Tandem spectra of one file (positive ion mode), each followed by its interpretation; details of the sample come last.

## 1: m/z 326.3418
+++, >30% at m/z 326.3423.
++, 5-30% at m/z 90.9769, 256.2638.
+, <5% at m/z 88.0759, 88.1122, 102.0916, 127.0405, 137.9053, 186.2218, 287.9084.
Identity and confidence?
C21H44NO+; most likely C21H43NO as [M+H]+. No structure assigned. (p = 0.97). It comes off at 12.0 min.
Chance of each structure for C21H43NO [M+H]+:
- 0.06 CCCCCCCCCCCCCCCC(=O)NCC(C)CC (in silico)
- 0.04 amylamine-C16:0, CCCCCCCCCCCCCCCC(=O)NCCCCC
- 0.03 N-(3-methylbutyl)hexadecanamide, CCCCCCCCCCCCCCCC(=O)NCCC(C)C
- 0.87 none of these
Assigned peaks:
- 326.3423 precursor
- 256.2638 C16H34NO+
- 186.2218 C12H28N+
- 102.0916 C5H12NO+
- 88.1122 C5H14N+
- 88.0759 C4H10NO+

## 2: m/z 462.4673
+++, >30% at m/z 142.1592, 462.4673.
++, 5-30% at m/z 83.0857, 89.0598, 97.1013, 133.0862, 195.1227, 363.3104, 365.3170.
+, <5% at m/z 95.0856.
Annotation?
C31H60NO+; most likely C31H59NO as [M+H]+. No structure assigned. (p = 0.71). It comes off at 11.4 min.
Assigned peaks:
- 462.4673 precursor
- 142.1592 C9H20N+
- 97.1013 C7H13+
- 95.0856 C7H11+
- 83.0857 C6H11+

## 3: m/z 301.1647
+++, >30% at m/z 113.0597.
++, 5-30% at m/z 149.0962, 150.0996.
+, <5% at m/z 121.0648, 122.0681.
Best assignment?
Ion formula probably C15H25O6+. This ion alone may not settle the call. (p = 0.89). It comes off at 9.3 min.
Assigned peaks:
- 149.0962 C10H13O+
- 121.0648 C8H9O+
- 113.0597 C6H9O2+

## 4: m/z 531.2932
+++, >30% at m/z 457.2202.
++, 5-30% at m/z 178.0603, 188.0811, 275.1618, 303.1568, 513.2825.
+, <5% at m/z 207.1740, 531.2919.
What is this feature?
Candidate ion formulas, none certain: C28H44NaO8+ (score 0.90, explains 100%). If right, neutral C28H44O8, [M+Na]+. If C28H44NaO8+: assigned ions: 513.2825 C28H42NaO7+, 457.2202 C24H34NaO7+, 303.1568 C16H24NaO4+, 275.1618 C15H24NaO3+, 207.1740 C14H23O+. Mass differences fit H2O to 513.2825. It comes off at 11.0 min.

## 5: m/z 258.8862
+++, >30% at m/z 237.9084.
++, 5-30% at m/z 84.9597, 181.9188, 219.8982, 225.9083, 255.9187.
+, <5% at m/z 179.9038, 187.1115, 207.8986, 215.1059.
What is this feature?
Reads as inorganic or metal-containing ion. (p = 0.80). It comes off at 13.4 min.

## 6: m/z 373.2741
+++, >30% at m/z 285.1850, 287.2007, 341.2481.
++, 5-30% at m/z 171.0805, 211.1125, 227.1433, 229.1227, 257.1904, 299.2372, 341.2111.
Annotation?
C24H37O3+; most likely C24H36O3 as [M+H]+. No structure assigned. (p = 0.80). It comes off at 11.4 min.
Assigned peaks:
- 341.2481 C23H33O2+
- 299.2372 C21H31O+
- 287.2007 C19H27O2+
- 285.1850 C19H25O2+
- 257.1904 C18H25O+
- 229.1227 C15H17O2+
- 227.1433 C16H19O+
- 171.0805 C12H11O+

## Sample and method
Source given for the study: environmental samples
Instrument: Q Exactive
Study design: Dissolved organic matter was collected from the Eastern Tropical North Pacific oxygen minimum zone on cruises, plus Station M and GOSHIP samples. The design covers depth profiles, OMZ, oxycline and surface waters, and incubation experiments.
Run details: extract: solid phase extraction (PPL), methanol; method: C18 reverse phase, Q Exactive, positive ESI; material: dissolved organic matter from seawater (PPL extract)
Data set: Lab ETNP 2017 and 2018
Repository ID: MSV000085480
